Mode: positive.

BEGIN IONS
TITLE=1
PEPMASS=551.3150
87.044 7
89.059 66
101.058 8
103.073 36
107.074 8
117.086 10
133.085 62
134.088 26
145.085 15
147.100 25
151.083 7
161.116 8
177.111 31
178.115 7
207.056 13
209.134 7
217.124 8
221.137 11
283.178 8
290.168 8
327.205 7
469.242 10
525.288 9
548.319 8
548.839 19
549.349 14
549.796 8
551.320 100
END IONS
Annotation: By mass alone: 89.059 C4H9O2+, 87.044 C4H7O2+. tR 4.4 min.

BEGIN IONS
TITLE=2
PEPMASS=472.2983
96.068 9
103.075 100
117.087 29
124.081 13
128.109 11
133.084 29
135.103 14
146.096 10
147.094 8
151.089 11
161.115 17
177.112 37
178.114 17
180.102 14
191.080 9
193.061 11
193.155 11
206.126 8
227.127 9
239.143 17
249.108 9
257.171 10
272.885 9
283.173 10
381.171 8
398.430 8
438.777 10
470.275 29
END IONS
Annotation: By mass alone: 128.109 C7H14NO+. tR 4.3 min.

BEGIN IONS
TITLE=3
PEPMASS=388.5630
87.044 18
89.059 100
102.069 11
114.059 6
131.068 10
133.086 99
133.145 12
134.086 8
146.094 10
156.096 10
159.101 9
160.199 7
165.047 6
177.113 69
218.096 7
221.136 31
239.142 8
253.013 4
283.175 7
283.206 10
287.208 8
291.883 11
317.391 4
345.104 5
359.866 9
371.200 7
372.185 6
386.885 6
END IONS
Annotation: By mass alone: 133.145 C5H17N4+, 89.059 C4H9O2+, 87.044 C4H7O2+. tR 3.6 min.

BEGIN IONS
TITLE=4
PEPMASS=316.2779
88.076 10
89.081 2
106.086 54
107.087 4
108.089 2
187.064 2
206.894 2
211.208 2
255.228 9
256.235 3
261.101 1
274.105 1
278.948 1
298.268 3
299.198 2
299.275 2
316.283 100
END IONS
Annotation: By mass alone: 106.086 C4H12NO2+, 88.076 C4H10NO+. tR 5.9 min.

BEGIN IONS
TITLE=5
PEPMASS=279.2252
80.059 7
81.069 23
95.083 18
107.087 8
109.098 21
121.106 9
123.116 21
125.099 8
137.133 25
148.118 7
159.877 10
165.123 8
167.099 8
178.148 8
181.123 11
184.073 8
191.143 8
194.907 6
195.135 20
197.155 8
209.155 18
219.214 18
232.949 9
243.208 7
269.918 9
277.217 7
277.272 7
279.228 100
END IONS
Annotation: No confident match or formula. tR 5.9 min.

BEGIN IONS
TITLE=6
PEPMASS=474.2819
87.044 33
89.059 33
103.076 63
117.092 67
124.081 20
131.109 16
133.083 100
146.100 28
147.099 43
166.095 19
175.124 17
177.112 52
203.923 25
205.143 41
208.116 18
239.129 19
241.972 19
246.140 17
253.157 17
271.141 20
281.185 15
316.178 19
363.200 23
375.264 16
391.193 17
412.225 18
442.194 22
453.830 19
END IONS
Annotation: By mass alone: 89.059 C4H9O2+, 87.044 C4H7O2+. tR 4.3 min.

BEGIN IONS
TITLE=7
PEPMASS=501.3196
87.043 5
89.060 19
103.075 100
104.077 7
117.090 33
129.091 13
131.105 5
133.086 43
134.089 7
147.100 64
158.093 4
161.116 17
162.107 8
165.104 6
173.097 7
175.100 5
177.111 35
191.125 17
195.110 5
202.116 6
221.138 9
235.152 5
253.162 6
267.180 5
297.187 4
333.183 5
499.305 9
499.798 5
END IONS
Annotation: By mass alone: 89.060 C4H9O2+, 87.043 C4H7O2+. tR 4.5 min.

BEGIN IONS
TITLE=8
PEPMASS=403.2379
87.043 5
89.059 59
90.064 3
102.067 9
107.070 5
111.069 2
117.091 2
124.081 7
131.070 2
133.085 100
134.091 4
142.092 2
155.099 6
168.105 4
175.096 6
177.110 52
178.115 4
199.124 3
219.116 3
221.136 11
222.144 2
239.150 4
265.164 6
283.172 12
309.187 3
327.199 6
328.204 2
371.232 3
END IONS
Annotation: By mass alone: 107.070 C4H11O3+, 89.059 C4H9O2+. tR 3.6 min.

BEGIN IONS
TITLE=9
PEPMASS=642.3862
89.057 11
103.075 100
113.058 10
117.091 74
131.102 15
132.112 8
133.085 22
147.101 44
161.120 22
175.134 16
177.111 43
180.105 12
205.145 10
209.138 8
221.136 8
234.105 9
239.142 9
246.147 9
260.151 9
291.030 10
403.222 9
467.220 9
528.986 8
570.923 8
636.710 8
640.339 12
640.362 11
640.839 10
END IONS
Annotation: Ranked ion formulas (unconfirmed): C33H56NO11+ (score 0.30, explains 80%). By mass alone: 132.112 C5H14N3O+. tR 4.7 min.

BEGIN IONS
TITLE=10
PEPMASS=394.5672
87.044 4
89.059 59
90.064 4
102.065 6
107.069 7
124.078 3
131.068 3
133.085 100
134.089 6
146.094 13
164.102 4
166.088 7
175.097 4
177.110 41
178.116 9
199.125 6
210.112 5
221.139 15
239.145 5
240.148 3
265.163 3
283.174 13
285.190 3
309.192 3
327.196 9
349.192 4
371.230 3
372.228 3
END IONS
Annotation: By mass alone: 107.069 C4H11O3+, 89.059 C4H9O2+. tR 3.6 min.

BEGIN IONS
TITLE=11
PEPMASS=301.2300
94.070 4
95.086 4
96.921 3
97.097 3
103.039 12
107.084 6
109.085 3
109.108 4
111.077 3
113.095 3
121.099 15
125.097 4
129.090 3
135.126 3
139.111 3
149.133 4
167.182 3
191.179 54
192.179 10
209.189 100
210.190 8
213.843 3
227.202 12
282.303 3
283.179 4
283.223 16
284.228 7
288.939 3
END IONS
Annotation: Ranked ion formulas (unconfirmed): C19H29N2O+ (score 0.26, explains 54%); C16H33N2OS+ (score 0.20, explains 61%); C17H34O2P+ (score 0.13, explains 60%). tR 6.1 min.

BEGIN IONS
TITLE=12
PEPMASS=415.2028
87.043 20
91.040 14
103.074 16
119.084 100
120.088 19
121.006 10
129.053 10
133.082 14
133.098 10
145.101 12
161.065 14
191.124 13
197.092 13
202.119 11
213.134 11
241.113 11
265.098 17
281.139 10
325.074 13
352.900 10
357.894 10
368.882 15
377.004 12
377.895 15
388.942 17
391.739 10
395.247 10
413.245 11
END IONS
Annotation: Tentatively tetramethylrhodamine ethyl ester(1+), CCOC(=O)c1ccccc1-c1c2ccc(=[N+](C)C)cc-2oc2cc(N(C)C)ccc12 (C26H27N2O3, [M]+). (p = 0.50). tR 5.2 min.
Annotated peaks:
87.043 = C4H7O2+
91.040 = C3H7O3+
103.074 = C5H11O2+
119.084 = C9H11+
129.053 = C6H9O3+
133.098 = C5H13N2O2+
145.101 = C11H13+
197.092 = C9H13N2O3+
265.098 = C16H13N2O2+ loss of C10H14O

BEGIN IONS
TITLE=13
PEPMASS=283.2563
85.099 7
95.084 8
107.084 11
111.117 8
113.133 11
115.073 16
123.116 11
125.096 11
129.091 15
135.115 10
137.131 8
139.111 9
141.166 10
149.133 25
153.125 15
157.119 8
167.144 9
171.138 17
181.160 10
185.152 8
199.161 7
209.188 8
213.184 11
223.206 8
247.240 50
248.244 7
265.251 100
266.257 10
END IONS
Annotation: No annotation. tR 6.4 min.

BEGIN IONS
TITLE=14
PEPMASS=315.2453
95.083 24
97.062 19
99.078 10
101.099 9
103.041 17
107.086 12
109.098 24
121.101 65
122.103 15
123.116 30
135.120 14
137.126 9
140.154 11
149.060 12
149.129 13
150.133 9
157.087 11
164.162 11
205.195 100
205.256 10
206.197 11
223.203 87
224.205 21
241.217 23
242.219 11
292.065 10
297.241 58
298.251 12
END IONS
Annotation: No confident match or formula. tR 6.4 min.

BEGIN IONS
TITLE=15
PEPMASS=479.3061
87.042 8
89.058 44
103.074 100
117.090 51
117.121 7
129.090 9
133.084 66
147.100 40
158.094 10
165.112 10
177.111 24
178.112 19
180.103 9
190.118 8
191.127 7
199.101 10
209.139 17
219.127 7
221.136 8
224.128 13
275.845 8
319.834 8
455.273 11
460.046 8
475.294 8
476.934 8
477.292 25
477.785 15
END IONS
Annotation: By mass alone: 89.058 C4H9O2+, 87.042 C4H7O2+. tR 4.5 min.

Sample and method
Source: Homo sapiens
Acquired on: maXis
Study design: Skin swabs from healthy women were analysed by LC-MS/MS to study chemical changes on facial skin relevant to a beauty product. Samples come from several skin sites (A and B series, sites 01-03) across panelists and plates, with blanks and a reference personal care product.
Sample metadata: clinical group: healthy; extract: ethanol-water 1:1; method: C18 reverse phase, ESI positive, maXis; material: facial skin swab
Study: Shiseido skin samples
